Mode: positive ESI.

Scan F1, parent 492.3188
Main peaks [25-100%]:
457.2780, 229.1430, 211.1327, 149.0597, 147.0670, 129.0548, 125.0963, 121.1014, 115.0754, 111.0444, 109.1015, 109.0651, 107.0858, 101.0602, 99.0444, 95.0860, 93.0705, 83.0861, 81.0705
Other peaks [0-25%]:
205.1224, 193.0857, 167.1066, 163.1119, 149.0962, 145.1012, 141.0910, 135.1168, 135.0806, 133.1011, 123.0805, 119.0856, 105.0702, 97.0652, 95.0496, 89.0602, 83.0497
Likely formula C24H42O9 ([M+NH4]+, ion C24H46NO9+). This scan alone may not settle the call. RT = 4.8 min.
Chance of each structure for C24H42O9 [M+NH4]+: O=C(O)CCCCC(=O)OCCCCCCOC(=O)CCCCC(=O)OCCCCCCO (in silico) (0.11); none of these (0.89)
Peak formulas, by exact mass: 457.2780 = C24H41O8+; 229.1430 = C12H21O4+; 211.1327 = C12H19O3+; 205.1224 = C13H17O2+; 193.0857 = C11H13O3+; 167.1066 = C10H15O2+; 163.1119 = C11H15O+; 149.0962 = C10H13O+; 149.0597 = C9H9O2+; 145.1012 = C11H13+; 141.0910 = C8H13O2+; 135.1168 = C10H15+; 129.0548 = C6H9O3+; 121.1014 = C9H13+; 119.0856 = C9H11+; 115.0754 = C6H11O2+; 111.0444 = C6H7O2+; 109.1015 = C8H13+; 109.0651 = C7H9O+; 107.0858 = C8H11+; 105.0702 = C8H9+; 101.0602 = C5H9O2+; 99.0444 = C5H7O2+; 97.0652 = C6H9O+; 95.0860 = C7H11+; 95.0496 = C6H7O+; 93.0705 = C7H9+; 89.0602 = C4H9O2+; 83.0861 = C6H11+; 83.0497 = C5H7O+; 81.0705 = C6H9+

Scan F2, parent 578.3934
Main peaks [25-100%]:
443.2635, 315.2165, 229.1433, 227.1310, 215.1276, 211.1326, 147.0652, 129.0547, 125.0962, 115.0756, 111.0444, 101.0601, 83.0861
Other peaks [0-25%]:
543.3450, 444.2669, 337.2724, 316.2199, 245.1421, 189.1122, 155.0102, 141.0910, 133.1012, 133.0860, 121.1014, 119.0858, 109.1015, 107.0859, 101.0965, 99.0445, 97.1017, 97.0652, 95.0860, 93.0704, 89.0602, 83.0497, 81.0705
Fragments with one fitting formula: 129.0547 C6H9O3+, 121.1014 C9H13+, 119.0858 C9H11+, 115.0756 C6H11O2+, 111.0444 C6H7O2+, 109.1015 C8H13+, 107.0859 C8H11+, 101.0965 C6H13O+, 101.0601 C5H9O2+, 99.0445 C5H7O2+, 97.1017 C7H13+, 97.0652 C6H9O+, 95.0860 C7H11+, 93.0704 C7H9+, 89.0602 C4H9O2+, 83.0861 C6H11+, 83.0497 C5H7O+, 81.0705 C6H9+. Often a marker: 89.0602 (polyethylene glycol unit); isomers are possible. No confident formula. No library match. RT = 5.0 min

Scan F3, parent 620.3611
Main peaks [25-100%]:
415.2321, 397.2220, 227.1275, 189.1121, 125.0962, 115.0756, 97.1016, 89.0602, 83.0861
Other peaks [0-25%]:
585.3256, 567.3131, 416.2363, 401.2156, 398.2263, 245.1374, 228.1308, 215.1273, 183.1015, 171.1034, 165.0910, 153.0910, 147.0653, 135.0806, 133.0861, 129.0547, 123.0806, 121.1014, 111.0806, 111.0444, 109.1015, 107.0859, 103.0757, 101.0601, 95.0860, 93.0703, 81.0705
Tentative composition C30H54NO12+. RT = 5.0 min.
Peak formulas, by exact mass: 585.3256 = C30H49O11+; 415.2321 = C21H35O8+; 401.2156 = C20H33O8+; 397.2220 = C21H33O7+; 227.1275 = C12H19O4+; 215.1273 = C11H19O4+; 189.1121 = C9H17O4+; 183.1015 = C10H15O3+; 165.0910 = C10H13O2+; 153.0910 = C9H13O2+; 147.0653 = C6H11O4+; 129.0547 = C6H9O3+; 121.1014 = C9H13+; 115.0756 = C6H11O2+; 111.0806 = C7H11O+; 111.0444 = C6H7O2+; 109.1015 = C8H13+; 107.0859 = C8H11+; 103.0757 = C5H11O2+; 101.0601 = C5H9O2+; 97.1016 = C7H13+; 95.0860 = C7H11+; 93.0703 = C7H9+; 89.0602 = C4H9O2+; 83.0861 = C6H11+; 81.0705 = C6H9+

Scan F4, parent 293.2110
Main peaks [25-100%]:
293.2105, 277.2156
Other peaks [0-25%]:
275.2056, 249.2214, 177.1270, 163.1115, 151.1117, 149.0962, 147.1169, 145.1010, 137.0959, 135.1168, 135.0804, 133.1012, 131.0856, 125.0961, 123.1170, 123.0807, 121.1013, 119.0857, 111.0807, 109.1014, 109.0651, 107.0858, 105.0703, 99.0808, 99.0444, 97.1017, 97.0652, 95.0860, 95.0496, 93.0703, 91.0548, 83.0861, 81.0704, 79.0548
Ion formula C18H29O3+; adduct and structure open. Likely class: Fatty Acyls. RT = 5.0 min.
Peak formulas, by exact mass: 293.2105 = C18H29O3+ (precursor); 249.2214 = C17H29O+; 177.1270 = C12H17O+; 163.1115 = C11H15O+; 151.1117 = C10H15O+; 149.0962 = C10H13O+; 147.1169 = C11H15+; 145.1010 = C11H13+; 137.0959 = C9H13O+; 135.1168 = C10H15+; 131.0856 = C10H11+; 123.1170 = C9H15+; 121.1013 = C9H13+; 119.0857 = C9H11+; 111.0807 = C7H11O+; 109.1014 = C8H13+; 109.0651 = C7H9O+; 107.0858 = C8H11+; 105.0703 = C8H9+; 99.0808 = C6H11O+; 99.0444 = C5H7O2+; 97.1017 = C7H13+; 97.0652 = C6H9O+; 95.0860 = C7H11+; 95.0496 = C6H7O+; 93.0703 = C7H9+; 91.0548 = C7H7+; 83.0861 = C6H11+; 81.0704 = C6H9+; 79.0548 = C6H7+

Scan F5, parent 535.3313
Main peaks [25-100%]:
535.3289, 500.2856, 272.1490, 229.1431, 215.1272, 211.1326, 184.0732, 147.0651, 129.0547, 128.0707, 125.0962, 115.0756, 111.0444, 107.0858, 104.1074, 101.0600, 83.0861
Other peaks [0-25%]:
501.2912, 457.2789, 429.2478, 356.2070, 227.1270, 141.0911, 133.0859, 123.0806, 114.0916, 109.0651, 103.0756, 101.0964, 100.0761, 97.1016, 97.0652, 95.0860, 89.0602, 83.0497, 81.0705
Fragments with one fitting formula: 141.0911 C8H13O2+, 115.0756 C6H11O2+, 114.0916 C6H12NO+, 111.0444 C6H7O2+, 109.0651 C7H9O+, 107.0858 C8H11+, 104.1074 C5H14NO+, 103.0756 C5H11O2+, 101.0964 C6H13O+, 101.0600 C5H9O2+, 100.0761 C5H10NO+, 97.1016 C7H13+, 97.0652 C6H9O+, 95.0860 C7H11+, 89.0602 C4H9O2+, 83.0861 C6H11+, 83.0497 C5H7O+, 81.0705 C6H9+. Often a marker: 104.1074 (choline), 89.0602 (polyethylene glycol unit); isomers are possible. No confident formula. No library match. RT = 4.7 min

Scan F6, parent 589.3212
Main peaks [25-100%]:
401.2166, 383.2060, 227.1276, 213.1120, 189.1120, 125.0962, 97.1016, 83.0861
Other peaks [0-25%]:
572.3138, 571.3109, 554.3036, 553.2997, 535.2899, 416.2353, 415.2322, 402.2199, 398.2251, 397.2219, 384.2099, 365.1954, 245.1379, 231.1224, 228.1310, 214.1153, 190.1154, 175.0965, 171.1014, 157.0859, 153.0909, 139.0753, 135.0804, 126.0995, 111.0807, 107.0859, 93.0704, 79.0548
Tentative composition C29H49O12+. RT = 4.8 min.
Peak formulas, by exact mass: 571.3109 = C29H47O11+; 553.2997 = C29H45O10+; 535.2899 = C29H43O9+; 415.2322 = C21H35O8+; 401.2166 = C20H33O8+; 397.2219 = C21H33O7+; 383.2060 = C20H31O7+; 365.1954 = C20H29O6+; 245.1379 = C12H21O5+; 231.1224 = C11H19O5+; 227.1276 = C12H19O4+; 213.1120 = C11H17O4+; 189.1120 = C9H17O4+; 175.0965 = C8H15O4+; 171.1014 = C9H15O3+; 157.0859 = C8H13O3+; 153.0909 = C9H13O2+; 139.0753 = C8H11O2+; 111.0807 = C7H11O+; 107.0859 = C8H11+; 97.1016 = C7H13+; 93.0704 = C7H9+; 83.0861 = C6H11+; 79.0548 = C6H7+

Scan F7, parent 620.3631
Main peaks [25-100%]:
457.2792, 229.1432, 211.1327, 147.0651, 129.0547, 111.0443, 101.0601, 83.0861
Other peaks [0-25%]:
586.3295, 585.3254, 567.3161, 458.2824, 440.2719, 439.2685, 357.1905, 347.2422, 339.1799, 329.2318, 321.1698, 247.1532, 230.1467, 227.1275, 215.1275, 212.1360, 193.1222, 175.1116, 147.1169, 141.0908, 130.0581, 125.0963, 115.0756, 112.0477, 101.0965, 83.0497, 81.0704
Likely formula C30H50O12 ([M+NH4]+, ion C30H54NO12+). RT = 5.0 min.
Chance of each structure for C30H50O12 [M+NH4]+: O=C(O)CCCCC(=O)OCCCCCCOC(=O)CCCCC(=O)OCCCCCCOC(=O)CCCCC(=O)O (in silico) (0.21); none of these (0.79)
Peak formulas, by exact mass: 585.3254 = C30H49O11+; 567.3161 = C30H47O10+; 457.2792 = C24H41O8+; 439.2685 = C24H39O7+; 357.1905 = C18H29O7+; 347.2422 = C18H35O6+; 339.1799 = C18H27O6+; 329.2318 = C18H33O5+; 321.1698 = C18H25O5+; 247.1532 = C12H23O5+; 229.1432 = C12H21O4+; 227.1275 = C12H19O4+; 215.1275 = C11H19O4+; 211.1327 = C12H19O3+; 193.1222 = C12H17O2+; 175.1116 = C12H15O+; 147.1169 = C11H15+; 147.0651 = C6H11O4+; 141.0908 = C8H13O2+; 129.0547 = C6H9O3+; 115.0756 = C6H11O2+; 111.0443 = C6H7O2+; 101.0965 = C6H13O+; 101.0601 = C5H9O2+; 83.0861 = C6H11+; 83.0497 = C5H7O+; 81.0704 = C6H9+

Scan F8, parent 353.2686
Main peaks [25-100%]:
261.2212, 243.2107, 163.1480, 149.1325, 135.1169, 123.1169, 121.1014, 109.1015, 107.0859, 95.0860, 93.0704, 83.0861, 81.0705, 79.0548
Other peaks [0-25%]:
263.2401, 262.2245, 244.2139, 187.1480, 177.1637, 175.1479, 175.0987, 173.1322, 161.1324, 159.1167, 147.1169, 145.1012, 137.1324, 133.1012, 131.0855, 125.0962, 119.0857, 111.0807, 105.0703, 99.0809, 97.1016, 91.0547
Tentatively the lipid MG 18:3 (C21H36O4, [M+H]+). RT = 5.1 min.
Peak formulas, by exact mass: 261.2212 = C18H29O+; 243.2107 = C18H27+; 187.1480 = C14H19+; 177.1637 = C13H21+; 175.1479 = C13H19+; 173.1322 = C13H17+; 163.1480 = C12H19+; 161.1324 = C12H17+; 159.1167 = C12H15+; 149.1325 = C11H17+; 147.1169 = C11H15+; 145.1012 = C11H13+; 137.1324 = C10H17+; 135.1169 = C10H15+; 131.0855 = C10H11+; 123.1169 = C9H15+; 121.1014 = C9H13+; 119.0857 = C9H11+; 111.0807 = C7H11O+; 109.1015 = C8H13+; 107.0859 = C8H11+; 105.0703 = C8H9+; 99.0809 = C6H11O+; 97.1016 = C7H13+; 95.0860 = C7H11+; 93.0704 = C7H9+; 91.0547 = C7H7+; 83.0861 = C6H11+; 81.0705 = C6H9+; 79.0548 = C6H7+

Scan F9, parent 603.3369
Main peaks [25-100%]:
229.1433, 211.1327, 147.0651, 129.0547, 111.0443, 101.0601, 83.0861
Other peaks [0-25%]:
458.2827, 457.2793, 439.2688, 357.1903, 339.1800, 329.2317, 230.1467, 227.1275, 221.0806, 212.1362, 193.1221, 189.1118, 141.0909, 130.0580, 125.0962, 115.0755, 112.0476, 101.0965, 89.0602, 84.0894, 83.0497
Tentative composition C30H51O12+. RT = 5.0 min.
Peak formulas, by exact mass: 457.2793 = C24H41O8+; 439.2688 = C24H39O7+; 357.1903 = C18H29O7+; 339.1800 = C18H27O6+; 329.2317 = C18H33O5+; 229.1433 = C12H21O4+; 227.1275 = C12H19O4+; 221.0806 = C12H13O4+; 211.1327 = C12H19O3+; 193.1221 = C12H17O2+; 189.1118 = C9H17O4+; 147.0651 = C6H11O4+; 141.0909 = C8H13O2+; 129.0547 = C6H9O3+; 115.0755 = C6H11O2+; 111.0443 = C6H7O2+; 101.0965 = C6H13O+; 101.0601 = C5H9O2+; 89.0602 = C4H9O2+; 83.0861 = C6H11+; 83.0497 = C5H7O+

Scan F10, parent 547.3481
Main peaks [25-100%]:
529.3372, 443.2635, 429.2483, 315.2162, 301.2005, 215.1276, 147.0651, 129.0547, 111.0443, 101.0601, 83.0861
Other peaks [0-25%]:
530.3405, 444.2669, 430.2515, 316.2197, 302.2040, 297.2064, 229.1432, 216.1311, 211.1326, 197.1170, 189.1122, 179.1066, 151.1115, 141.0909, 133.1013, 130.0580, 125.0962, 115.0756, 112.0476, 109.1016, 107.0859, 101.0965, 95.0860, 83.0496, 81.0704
Precursor loses H2O to 529.3372. Ranked ion formulas (unconfirmed): C28H51O10+ 0.80; C29H47N4O6+ 0.20. The first would be C28H50O10 as [M+H]+. Assuming C28H51O10+: main product ions: 529.3372 C28H49O9+, 443.2635 C23H39O8+, 429.2483 C22H37O8+, 315.2162 C17H31O5+, 301.2005 C16H29O5+, 297.2064 C17H29O4+, 229.1432 C12H21O4+, 215.1276 C11H19O4+, 211.1326 C12H19O3+, 197.1170 C11H17O3+, 189.1122 C9H17O4+, 179.1066 C11H15O2+, 151.1115 C10H15O+, 147.0651 C6H11O4+, 141.0909 C8H13O2+, 129.0547 C6H9O3+, 115.0756 C6H11O2+, 111.0443 C6H7O2+, 109.1016 C8H13+, 107.0859 C8H11+, 101.0965 C6H13O+, 101.0601 C5H9O2+, 95.0860 C7H11+, 83.0861 C6H11+, 83.0496 C5H7O+, 81.0704 C6H9+. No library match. RT = 5.0 min

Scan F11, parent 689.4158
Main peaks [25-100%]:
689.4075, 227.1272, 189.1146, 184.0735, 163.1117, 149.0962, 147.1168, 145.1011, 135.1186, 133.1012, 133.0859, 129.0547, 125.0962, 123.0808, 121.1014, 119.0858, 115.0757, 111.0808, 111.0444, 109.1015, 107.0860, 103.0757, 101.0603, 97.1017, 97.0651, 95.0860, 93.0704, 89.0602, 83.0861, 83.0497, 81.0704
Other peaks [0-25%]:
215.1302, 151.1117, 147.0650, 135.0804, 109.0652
Fragments with one fitting formula: 147.1168 C11H15+, 145.1011 C11H13+, 129.0547 C6H9O3+, 121.1014 C9H13+, 119.0858 C9H11+, 115.0757 C6H11O2+, 111.0808 C7H11O+, 111.0444 C6H7O2+, 109.1015 C8H13+, 109.0652 C7H9O+, 107.0860 C8H11+, 103.0757 C5H11O2+, 101.0603 C5H9O2+, 97.1017 C7H13+, 97.0651 C6H9O+, 95.0860 C7H11+, 93.0704 C7H9+, 89.0602 C4H9O2+, 83.0861 C6H11+, 83.0497 C5H7O+, 81.0704 C6H9+. Often a marker: 89.0602 (polyethylene glycol unit); isomers are possible. No confident formula. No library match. RT = 4.9 min

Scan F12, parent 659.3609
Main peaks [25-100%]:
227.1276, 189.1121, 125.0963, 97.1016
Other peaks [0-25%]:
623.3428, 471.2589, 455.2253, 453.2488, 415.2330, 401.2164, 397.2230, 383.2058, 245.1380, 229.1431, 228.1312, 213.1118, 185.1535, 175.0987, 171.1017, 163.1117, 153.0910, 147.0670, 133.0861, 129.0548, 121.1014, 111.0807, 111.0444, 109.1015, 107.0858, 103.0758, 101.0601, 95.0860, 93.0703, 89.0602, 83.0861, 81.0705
Fragments with one fitting formula: 129.0548 C6H9O3+, 121.1014 C9H13+, 111.0807 C7H11O+, 111.0444 C6H7O2+, 109.1015 C8H13+, 107.0858 C8H11+, 103.0758 C5H11O2+, 101.0601 C5H9O2+, 97.1016 C7H13+, 95.0860 C7H11+, 93.0703 C7H9+, 89.0602 C4H9O2+, 83.0861 C6H11+, 81.0705 C6H9+. Ranked ion formulas (unconfirmed): C37H55O8S+ 0.48. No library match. RT = 4.9 min

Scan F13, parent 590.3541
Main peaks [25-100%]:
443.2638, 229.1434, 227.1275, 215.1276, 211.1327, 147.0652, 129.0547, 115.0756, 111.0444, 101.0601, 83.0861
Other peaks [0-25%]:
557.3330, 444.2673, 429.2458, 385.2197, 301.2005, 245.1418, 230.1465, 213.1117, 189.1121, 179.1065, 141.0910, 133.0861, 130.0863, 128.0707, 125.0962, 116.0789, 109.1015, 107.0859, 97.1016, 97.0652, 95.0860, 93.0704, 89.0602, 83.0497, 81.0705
Tentative composition C29H52NO11+. This scan alone may not settle the call. RT = 5.0 min.
Peak formulas, by exact mass: 443.2638 = C23H39O8+; 301.2005 = C16H29O5+; 229.1434 = C12H21O4+; 227.1275 = C12H19O4+; 215.1276 = C11H19O4+; 213.1117 = C11H17O4+; 211.1327 = C12H19O3+; 189.1121 = C9H17O4+; 179.1065 = C11H15O2+; 147.0652 = C6H11O4+; 141.0910 = C8H13O2+; 129.0547 = C6H9O3+; 115.0756 = C6H11O2+; 111.0444 = C6H7O2+; 109.1015 = C8H13+; 107.0859 = C8H11+; 101.0601 = C5H9O2+; 97.1016 = C7H13+; 97.0652 = C6H9O+; 95.0860 = C7H11+; 93.0704 = C7H9+; 89.0602 = C4H9O2+; 83.0861 = C6H11+; 83.0497 = C5H7O+; 81.0705 = C6H9+

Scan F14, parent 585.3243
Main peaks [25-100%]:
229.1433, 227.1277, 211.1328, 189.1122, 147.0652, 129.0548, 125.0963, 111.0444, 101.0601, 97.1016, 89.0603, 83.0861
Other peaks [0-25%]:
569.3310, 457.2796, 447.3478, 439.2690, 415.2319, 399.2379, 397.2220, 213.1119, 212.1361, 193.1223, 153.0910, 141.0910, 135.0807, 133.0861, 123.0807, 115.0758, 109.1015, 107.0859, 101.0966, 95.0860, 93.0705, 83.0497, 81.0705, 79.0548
Tentative composition C30H49O11+. RT = 5.0 min.
Peak formulas, by exact mass: 457.2796 = C24H41O8+; 439.2690 = C24H39O7+; 415.2319 = C21H35O8+; 399.2379 = C21H35O7+; 397.2220 = C21H33O7+; 229.1433 = C12H21O4+; 227.1277 = C12H19O4+; 213.1119 = C11H17O4+; 211.1328 = C12H19O3+; 193.1223 = C12H17O2+; 189.1122 = C9H17O4+; 153.0910 = C9H13O2+; 147.0652 = C6H11O4+; 141.0910 = C8H13O2+; 129.0548 = C6H9O3+; 115.0758 = C6H11O2+; 111.0444 = C6H7O2+; 109.1015 = C8H13+; 107.0859 = C8H11+; 101.0966 = C6H13O+; 101.0601 = C5H9O2+; 97.1016 = C7H13+; 95.0860 = C7H11+; 93.0705 = C7H9+; 89.0603 = C4H9O2+; 83.0861 = C6H11+; 83.0497 = C5H7O+; 81.0705 = C6H9+; 79.0548 = C6H7+

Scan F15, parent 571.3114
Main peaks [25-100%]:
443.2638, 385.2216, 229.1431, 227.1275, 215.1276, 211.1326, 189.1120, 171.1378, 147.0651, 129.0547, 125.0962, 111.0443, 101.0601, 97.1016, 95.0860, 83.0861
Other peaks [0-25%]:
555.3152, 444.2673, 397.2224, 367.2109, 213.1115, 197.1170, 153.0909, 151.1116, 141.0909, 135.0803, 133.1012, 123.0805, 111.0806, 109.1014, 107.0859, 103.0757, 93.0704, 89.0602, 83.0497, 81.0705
Tentative composition C29H47O11+. This scan alone may not settle the call. RT = 5.0 min.
Peak formulas, by exact mass: 443.2638 = C23H39O8+; 397.2224 = C21H33O7+; 385.2216 = C20H33O7+; 367.2109 = C20H31O6+; 229.1431 = C12H21O4+; 227.1275 = C12H19O4+; 215.1276 = C11H19O4+; 213.1115 = C11H17O4+; 211.1326 = C12H19O3+; 197.1170 = C11H17O3+; 189.1120 = C9H17O4+; 171.1378 = C10H19O2+; 153.0909 = C9H13O2+; 151.1116 = C10H15O+; 147.0651 = C6H11O4+; 141.0909 = C8H13O2+; 129.0547 = C6H9O3+; 111.0806 = C7H11O+; 111.0443 = C6H7O2+; 109.1014 = C8H13+; 107.0859 = C8H11+; 103.0757 = C5H11O2+; 101.0601 = C5H9O2+; 97.1016 = C7H13+; 95.0860 = C7H11+; 93.0704 = C7H9+; 89.0602 = C4H9O2+; 83.0861 = C6H11+; 83.0497 = C5H7O+; 81.0705 = C6H9+

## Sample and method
Listed for the study as a whole: Homo sapiens, environmental samples
Mass spectrometer: Orbitrap (Q-Exactive)
Preparation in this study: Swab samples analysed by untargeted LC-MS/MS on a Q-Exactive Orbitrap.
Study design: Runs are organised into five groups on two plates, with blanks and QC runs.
Run details: material: swab
Accession: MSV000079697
